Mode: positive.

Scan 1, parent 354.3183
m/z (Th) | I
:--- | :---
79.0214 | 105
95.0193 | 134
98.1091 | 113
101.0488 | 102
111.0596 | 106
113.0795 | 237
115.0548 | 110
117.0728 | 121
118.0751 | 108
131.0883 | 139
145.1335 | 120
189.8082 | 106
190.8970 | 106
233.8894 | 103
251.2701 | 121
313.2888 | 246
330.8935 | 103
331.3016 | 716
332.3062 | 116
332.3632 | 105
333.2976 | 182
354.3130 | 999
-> No annotation. Observed at 8.3 min.

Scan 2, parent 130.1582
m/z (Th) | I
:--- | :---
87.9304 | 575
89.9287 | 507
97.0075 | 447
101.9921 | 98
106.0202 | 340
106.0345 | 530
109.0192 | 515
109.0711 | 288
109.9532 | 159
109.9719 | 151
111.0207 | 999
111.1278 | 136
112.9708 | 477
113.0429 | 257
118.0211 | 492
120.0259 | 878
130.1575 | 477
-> Best ion formula, uncertain: C8H20N+. This scan alone may not settle the call. Much of the strong signal is not assigned to this ion. Observed at 8.4 min.

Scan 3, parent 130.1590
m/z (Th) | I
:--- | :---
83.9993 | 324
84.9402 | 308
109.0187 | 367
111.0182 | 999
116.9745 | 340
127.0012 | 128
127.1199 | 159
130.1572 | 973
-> Best ion formula, uncertain: C8H20N+. Much of the strong signal is not assigned to this ion. Observed at 8.5 min.

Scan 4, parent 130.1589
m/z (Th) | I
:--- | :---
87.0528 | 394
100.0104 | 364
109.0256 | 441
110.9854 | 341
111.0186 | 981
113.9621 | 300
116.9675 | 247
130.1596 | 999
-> Best ion formula, uncertain: C8H20N+. Much of the strong signal is not assigned to this ion. Observed at 8.5 min.

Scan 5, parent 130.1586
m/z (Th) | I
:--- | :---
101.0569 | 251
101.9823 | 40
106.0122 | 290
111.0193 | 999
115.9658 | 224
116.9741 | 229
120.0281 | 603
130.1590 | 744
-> Best ion formula, uncertain: C8H20N+. Much of the strong signal is not assigned to this ion. Observed at 8.5 min.

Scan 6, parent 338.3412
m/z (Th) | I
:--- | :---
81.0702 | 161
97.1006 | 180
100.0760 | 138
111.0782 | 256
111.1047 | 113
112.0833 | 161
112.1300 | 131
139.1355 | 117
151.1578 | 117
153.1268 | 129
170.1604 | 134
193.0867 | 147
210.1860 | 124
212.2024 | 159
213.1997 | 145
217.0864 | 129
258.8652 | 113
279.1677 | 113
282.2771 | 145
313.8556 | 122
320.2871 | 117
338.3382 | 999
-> Best ion formula, uncertain: C22H44NO+. Observed at 8.6 min.

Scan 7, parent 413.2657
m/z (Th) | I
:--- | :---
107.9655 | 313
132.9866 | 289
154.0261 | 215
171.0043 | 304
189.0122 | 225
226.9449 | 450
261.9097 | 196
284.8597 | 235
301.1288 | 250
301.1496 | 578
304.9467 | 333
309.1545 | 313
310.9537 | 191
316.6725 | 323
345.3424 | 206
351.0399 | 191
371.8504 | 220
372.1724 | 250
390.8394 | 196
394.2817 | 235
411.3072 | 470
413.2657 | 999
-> Best ion formula, uncertain: C24H38NaO4+. This scan alone may not settle the call. Much of the strong signal is not assigned to this ion. Observed at 8.6 min.

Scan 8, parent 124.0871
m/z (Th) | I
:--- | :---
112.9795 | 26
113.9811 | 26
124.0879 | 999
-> Best ion formula, uncertain: C6H10N3+. This scan alone may not settle the call. Observed at 8.6 min.

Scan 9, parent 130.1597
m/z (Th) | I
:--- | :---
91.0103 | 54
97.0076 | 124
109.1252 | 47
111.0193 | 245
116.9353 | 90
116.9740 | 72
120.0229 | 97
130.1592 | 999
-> Best ion formula, uncertain: C8H20N+. Observed at 9.1 min.

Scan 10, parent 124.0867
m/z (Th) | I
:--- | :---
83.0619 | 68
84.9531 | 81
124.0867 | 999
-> Best ion formula, uncertain: C6H10N3+. This scan alone may not settle the call. Observed at 9.2 min.

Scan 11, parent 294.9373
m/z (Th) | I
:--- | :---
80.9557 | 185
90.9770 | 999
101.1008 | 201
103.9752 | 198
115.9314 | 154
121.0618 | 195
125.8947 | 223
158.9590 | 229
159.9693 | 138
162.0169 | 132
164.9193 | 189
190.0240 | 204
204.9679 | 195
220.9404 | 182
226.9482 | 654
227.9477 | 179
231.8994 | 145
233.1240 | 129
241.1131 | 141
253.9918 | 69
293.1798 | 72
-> Reads as inorganic or metal-containing ion. This scan alone may not settle the call. Observed at 9.2 min.

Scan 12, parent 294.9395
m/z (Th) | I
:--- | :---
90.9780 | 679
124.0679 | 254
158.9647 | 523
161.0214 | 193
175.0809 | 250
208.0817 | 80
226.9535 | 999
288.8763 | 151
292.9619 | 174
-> Reads as inorganic or metal-containing ion. This scan alone may not settle the call. Observed at 9.2 min.

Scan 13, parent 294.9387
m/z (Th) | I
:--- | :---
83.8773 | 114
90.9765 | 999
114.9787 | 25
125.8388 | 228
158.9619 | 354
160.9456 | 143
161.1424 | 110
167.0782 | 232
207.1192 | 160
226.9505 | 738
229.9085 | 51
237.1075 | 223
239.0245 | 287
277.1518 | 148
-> Reads as inorganic or metal-containing ion. Observed at 9.4 min.

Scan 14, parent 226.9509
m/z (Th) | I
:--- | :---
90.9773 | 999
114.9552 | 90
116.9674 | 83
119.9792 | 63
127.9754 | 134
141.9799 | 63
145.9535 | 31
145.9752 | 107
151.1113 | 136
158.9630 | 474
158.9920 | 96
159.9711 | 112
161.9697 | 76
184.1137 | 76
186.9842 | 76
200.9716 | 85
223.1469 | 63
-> Reads as inorganic or metal-containing ion. Observed at 9.5 min.

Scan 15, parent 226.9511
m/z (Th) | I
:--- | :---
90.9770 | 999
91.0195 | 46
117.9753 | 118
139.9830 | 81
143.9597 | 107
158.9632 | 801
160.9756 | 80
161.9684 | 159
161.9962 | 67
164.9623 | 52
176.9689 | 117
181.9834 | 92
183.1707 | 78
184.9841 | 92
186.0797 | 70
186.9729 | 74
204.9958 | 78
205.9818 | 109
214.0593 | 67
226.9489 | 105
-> Reads as inorganic or metal-containing ion. Observed at 9.5 min.

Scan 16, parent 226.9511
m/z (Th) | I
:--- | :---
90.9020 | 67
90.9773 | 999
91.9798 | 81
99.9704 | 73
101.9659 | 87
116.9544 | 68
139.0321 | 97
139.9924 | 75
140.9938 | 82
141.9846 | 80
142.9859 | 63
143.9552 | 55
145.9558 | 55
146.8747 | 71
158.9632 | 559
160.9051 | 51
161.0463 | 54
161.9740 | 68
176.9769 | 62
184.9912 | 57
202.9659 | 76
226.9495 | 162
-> Reads as inorganic or metal-containing ion. Observed at 9.6 min.

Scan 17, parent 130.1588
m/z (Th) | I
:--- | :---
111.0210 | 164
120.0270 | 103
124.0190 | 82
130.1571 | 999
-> Best ion formula, uncertain: C8H20N+. Observed at 9.7 min.

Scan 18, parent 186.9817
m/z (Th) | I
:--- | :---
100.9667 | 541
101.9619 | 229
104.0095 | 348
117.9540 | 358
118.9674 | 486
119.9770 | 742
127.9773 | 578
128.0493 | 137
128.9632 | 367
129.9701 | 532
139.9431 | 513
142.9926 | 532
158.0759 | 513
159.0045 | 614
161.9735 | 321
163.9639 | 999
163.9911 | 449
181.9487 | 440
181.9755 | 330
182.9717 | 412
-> Losses from the precursor: CO2 to 142.9926. Observed at 9.7 min.

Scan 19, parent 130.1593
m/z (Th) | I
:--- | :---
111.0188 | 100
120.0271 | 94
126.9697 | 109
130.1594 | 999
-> Best ion formula, uncertain: C8H20N+. This scan alone may not settle the call. Observed at 9.7 min.

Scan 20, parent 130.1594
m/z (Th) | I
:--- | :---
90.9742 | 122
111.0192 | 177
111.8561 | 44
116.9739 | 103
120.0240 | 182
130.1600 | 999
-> Best ion formula, uncertain: C8H20N+. This scan alone may not settle the call. Observed at 9.7 min.

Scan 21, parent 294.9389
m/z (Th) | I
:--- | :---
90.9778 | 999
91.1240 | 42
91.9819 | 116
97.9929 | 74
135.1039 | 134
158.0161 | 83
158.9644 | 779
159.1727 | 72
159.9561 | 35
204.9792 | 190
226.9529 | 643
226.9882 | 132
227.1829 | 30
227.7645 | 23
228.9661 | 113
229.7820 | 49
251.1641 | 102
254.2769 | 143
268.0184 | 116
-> Reads as inorganic or metal-containing ion. Observed at 9.9 min.

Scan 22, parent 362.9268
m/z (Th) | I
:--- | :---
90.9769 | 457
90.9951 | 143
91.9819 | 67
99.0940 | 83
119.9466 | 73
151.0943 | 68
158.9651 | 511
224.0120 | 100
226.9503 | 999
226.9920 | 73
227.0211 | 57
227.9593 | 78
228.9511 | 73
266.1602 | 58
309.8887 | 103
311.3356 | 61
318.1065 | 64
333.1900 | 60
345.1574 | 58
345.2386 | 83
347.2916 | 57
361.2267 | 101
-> Reads as inorganic or metal-containing ion. This scan alone may not settle the call. Observed at 10.0 min.

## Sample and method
Acquired on: maXis
Method: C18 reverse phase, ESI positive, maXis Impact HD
Run type: blank
Title: Forensic study, swabs of hands and objects, 80 volunteers.
Repository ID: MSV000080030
